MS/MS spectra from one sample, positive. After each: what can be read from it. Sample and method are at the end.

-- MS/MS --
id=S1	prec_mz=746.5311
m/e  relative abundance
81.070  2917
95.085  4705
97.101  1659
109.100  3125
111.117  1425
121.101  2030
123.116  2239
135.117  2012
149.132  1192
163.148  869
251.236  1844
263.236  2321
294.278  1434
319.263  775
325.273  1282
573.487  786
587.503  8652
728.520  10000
Tentative composition C40H77NO9P+. Estimated probability 0.54. Eluted at 18.6 min.
Peak assignments: 728.520 = C40H75NO8P+; 587.503 = C38H67O4+; 573.487 = C37H65O4+; 325.273 = C20H37O3+; 319.263 = C21H35O2+; 294.278 = C19H36NO+; 263.236 = C18H31O+; 251.236 = C17H31O+; 163.148 = C12H19+; 149.132 = C11H17+; 135.117 = C10H15+; 123.116 = C9H15+; 121.101 = C9H13+; 111.117 = C8H15+; 109.100 = C8H13+; 97.101 = C7H13+; 95.085 = C7H11+; 81.070 = C6H9+

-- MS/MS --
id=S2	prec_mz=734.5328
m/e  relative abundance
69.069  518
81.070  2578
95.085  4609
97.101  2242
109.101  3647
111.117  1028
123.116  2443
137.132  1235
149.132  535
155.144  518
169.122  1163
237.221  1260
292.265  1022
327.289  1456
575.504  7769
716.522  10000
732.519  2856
Tentative composition C39H77NO9P+. Estimated probability 0.53. Eluted at 20.3 min.
Peak assignments: 716.522 = C39H75NO8P+; 575.504 = C37H67O4+; 327.289 = C20H39O3+; 237.221 = C16H29O+; 169.122 = C10H17O2+; 149.132 = C11H17+; 137.132 = C10H17+; 123.116 = C9H15+; 111.117 = C8H15+; 109.101 = C8H13+; 97.101 = C7H13+; 95.085 = C7H11+; 81.070 = C6H9+; 69.069 = C5H9+

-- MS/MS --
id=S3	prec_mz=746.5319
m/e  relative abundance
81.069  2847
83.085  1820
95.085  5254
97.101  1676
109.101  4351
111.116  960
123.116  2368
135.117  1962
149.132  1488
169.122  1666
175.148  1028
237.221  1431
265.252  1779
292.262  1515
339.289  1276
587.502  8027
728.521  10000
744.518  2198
Ion C40H77NO9P+, likely [M+H]+ of C40H76NO9P; structure open. Estimated probability 0.73. Eluted at 19.5 min.
Peak assignments: 728.521 = C40H75NO8P+; 587.502 = C38H67O4+; 339.289 = C21H39O3+; 292.262 = C19H34NO+; 265.252 = C18H33O+; 237.221 = C16H29O+; 175.148 = C13H19+; 169.122 = C10H17O2+; 149.132 = C11H17+; 135.117 = C10H15+; 123.116 = C9H15+; 111.116 = C8H15+; 109.101 = C8H13+; 97.101 = C7H13+; 95.085 = C7H11+; 83.085 = C6H11+; 81.069 = C6H9+

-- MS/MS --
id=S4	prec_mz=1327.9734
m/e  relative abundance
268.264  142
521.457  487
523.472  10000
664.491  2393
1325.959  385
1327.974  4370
Composition C70H141N2O16P2+; not identified further. This ion alone may not settle the call. Much of the strong signal is not assigned to this ion. Eluted at 23.8 min.

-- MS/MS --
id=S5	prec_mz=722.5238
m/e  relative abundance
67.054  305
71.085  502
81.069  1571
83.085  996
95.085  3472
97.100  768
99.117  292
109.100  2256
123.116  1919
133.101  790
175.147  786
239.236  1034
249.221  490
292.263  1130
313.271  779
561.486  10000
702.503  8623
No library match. Formula: undetermined. Low-mass fragments fit 133.101 C10H13+, 123.116 C9H15+, 109.100 C8H13+, 95.085 C7H11+, 81.069 C6H9+, 71.085 C5H11+. Eluted at 19.2 min.

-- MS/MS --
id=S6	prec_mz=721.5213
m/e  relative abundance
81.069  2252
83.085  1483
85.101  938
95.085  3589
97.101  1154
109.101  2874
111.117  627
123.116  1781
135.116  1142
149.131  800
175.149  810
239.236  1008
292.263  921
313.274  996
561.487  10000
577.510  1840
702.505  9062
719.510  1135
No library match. Tentative formulas, best first: C42H73O9+, score 0.18. Low-mass fragments fit 149.131 C11H17+, 135.116 C10H15+, 123.116 C9H15+, 111.117 C8H15+, 109.101 C8H13+, 97.101 C7H13+, 95.085 C7H11+, 85.101 C6H13+, 83.085 C6H11+, 81.069 C6H9+. Eluted at 19.2 min.

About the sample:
Sample origin: Pleionea
Mass spectrometer: impact II
Medium: broth
Strain: CnH1-48
Extract: Lyophilized
Dataset: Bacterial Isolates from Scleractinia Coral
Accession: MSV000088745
